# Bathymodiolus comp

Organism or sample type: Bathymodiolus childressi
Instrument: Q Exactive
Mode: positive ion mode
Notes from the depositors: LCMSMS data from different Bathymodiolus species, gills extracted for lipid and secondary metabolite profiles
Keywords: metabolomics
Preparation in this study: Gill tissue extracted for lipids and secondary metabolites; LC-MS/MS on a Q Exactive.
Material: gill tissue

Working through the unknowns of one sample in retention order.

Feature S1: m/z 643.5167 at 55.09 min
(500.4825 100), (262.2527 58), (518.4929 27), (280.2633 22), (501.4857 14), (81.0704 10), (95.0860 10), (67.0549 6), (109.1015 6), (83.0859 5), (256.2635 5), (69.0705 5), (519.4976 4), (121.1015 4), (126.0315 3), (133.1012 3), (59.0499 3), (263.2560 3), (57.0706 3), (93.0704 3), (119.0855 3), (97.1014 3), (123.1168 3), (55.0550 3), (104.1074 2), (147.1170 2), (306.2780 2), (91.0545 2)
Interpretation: Tentatively CCCCCCCCCC=CCCC=CC(O)C(COP(=O)(O)CCN)NC(=O)CCCCCCCCCCCCCCC or a related isomer (C36H71N2O5P, [M+H]+). Class: Sphingolipids.
Ranked candidates for C36H71N2O5P [M+H]+: CCCCCCCCCC=CCCC=CC(O)C(COP(=O)(O)CCN)NC(=O)CCCCCCCCCCCCCCC (0.38); not listed (0.62)
Peak formulas, by exact mass: 67.0549 C5H7+; 69.0705 C5H9+; 81.0704 C6H9+; 83.0859 C6H11+; 95.0860 C7H11+; 109.1015 C8H13+; 256.2635 C16H34NO+; 262.2527 C18H32N+; 280.2633 C18H34NO+; 500.4825 C34H62NO+ (loss of C2H10NO4P); 518.4929 C34H64NO2+ (loss of C2H8NO3P)

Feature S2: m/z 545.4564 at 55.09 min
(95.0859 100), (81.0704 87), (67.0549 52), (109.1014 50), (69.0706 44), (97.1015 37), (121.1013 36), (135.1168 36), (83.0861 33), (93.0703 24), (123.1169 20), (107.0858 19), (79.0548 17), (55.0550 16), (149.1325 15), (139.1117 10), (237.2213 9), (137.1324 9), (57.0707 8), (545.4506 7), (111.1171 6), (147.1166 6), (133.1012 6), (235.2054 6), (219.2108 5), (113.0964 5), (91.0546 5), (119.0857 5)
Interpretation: Ion formula probably C35H61O4+.
Peak formulas, by exact mass: 55.0550 C4H7+; 57.0707 C4H9+; 67.0549 C5H7+; 69.0706 C5H9+; 79.0548 C6H7+; 81.0704 C6H9+; 83.0861 C6H11+; 91.0546 C7H7+; 93.0703 C7H9+; 95.0859 C7H11+; 97.1015 C7H13+; 107.0858 C8H11+; 109.1014 C8H13+; 111.1171 C8H15+; 113.0964 C7H13O+; 119.0857 C9H11+; 121.1013 C9H13+; 123.1169 C9H15+; 133.1012 C10H13+; 135.1168 C10H15+; 137.1324 C10H17+; 139.1117 C9H15O+; 147.1166 C11H15+; 149.1325 C11H17+; 219.2108 C16H27+; 235.2054 C16H27O+; 237.2213 C16H29O+

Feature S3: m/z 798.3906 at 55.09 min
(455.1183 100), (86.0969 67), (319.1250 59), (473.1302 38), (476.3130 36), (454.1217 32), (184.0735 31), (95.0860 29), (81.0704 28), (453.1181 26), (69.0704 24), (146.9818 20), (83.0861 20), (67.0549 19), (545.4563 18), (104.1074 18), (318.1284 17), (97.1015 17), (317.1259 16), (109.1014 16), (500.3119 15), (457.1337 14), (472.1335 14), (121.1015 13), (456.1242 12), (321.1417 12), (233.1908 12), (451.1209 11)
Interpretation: Fragments with one fitting formula: 121.1015 C9H13+, 109.1014 C8H13+, 104.1074 C5H14NO+, 97.1015 C7H13+, 95.0860 C7H11+, 86.0969 C5H12N+, 83.0861 C6H11+, 81.0704 C6H9+, 69.0704 C5H9+, 67.0549 C5H7+. No confident formula. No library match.

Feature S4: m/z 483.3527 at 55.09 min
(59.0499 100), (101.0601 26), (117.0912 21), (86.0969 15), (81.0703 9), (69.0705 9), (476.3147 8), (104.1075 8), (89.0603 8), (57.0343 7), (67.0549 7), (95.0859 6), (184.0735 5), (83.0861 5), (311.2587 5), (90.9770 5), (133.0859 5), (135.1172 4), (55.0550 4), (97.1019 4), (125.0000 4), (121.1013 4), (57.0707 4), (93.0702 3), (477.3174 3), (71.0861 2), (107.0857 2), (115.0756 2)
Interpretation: Fragments with one fitting formula: 117.0912 C6H13O2+, 104.1075 C5H14NO+, 101.0601 C5H9O2+, 95.0859 C7H11+, 89.0603 C4H9O2+, 86.0969 C5H12N+, 83.0861 C6H11+, 81.0703 C6H9+, 69.0705 C5H9+, 67.0549 C5H7+. No confident formula. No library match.

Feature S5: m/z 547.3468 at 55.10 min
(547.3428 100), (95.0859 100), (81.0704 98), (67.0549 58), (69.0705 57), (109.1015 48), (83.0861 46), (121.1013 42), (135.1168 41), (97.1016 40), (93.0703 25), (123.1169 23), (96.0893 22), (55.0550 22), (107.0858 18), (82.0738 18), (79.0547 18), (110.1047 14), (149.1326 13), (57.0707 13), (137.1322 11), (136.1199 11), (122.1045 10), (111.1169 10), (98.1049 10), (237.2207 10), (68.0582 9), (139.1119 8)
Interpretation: Ranked ion formulas (unconfirmed): C28H51O10+ (score 0.63, explains 79%). If right, neutral C28H50O10, [M+H]+. Under C28H51O10+: fragments: 149.1326 C11H17+, 139.1119 C9H15O+, 137.1322 C10H17+, 135.1168 C10H15+, 123.1169 C9H15+, 121.1013 C9H13+, 111.1169 C8H15+, 109.1015 C8H13+, 107.0858 C8H11+, 97.1016 C7H13+, 95.0859 C7H11+, 93.0703 C7H9+, 83.0861 C6H11+, 81.0704 C6H9+, 79.0547 C6H7+, 69.0705 C5H9+, 67.0549 C5H7+, 57.0707 C4H9+, 55.0550 C4H7+. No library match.

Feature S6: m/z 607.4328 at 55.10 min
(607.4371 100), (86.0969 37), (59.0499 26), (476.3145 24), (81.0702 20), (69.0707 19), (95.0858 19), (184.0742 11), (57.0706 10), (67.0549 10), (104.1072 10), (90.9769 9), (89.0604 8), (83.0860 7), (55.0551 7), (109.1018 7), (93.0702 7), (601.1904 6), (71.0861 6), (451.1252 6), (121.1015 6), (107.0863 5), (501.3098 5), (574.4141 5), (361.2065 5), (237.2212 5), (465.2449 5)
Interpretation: Fragments with one fitting formula: 121.1015 C9H13+, 109.1018 C8H13+, 107.0863 C8H11+, 104.1072 C5H14NO+, 95.0858 C7H11+, 93.0702 C7H9+, 89.0604 C4H9O2+, 86.0969 C5H12N+, 83.0860 C6H11+, 81.0702 C6H9+, 71.0861 C5H11+, 67.0549 C5H7+, 59.0499 C3H7O+, 57.0706 C4H9+. No confident formula. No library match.

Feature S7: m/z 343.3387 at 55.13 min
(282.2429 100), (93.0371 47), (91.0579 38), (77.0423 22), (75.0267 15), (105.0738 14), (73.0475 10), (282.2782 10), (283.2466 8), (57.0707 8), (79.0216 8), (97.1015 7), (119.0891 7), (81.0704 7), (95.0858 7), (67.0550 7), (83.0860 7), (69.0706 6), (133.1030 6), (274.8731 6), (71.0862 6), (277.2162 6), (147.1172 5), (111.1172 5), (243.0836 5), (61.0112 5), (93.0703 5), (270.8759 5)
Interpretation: Fragments with one fitting formula: 111.1172 C8H15+, 97.1015 C7H13+, 95.0858 C7H11+, 83.0860 C6H11+, 81.0704 C6H9+, 71.0862 C5H11+, 69.0706 C5H9+. No confident formula. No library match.

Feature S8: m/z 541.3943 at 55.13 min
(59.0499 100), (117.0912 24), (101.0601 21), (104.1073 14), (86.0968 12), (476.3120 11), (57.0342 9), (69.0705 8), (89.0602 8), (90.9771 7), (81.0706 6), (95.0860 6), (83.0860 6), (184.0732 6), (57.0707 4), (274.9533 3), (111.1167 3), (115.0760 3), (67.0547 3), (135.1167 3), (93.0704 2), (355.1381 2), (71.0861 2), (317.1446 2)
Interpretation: Fragments with one fitting formula: 117.0912 C6H13O2+, 104.1073 C5H14NO+, 101.0601 C5H9O2+, 95.0860 C7H11+, 89.0602 C4H9O2+, 86.0968 C5H12N+, 83.0860 C6H11+, 81.0706 C6H9+, 69.0705 C5H9+, 59.0499 C3H7O+, 57.0342 C3H5O+. No confident formula. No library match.
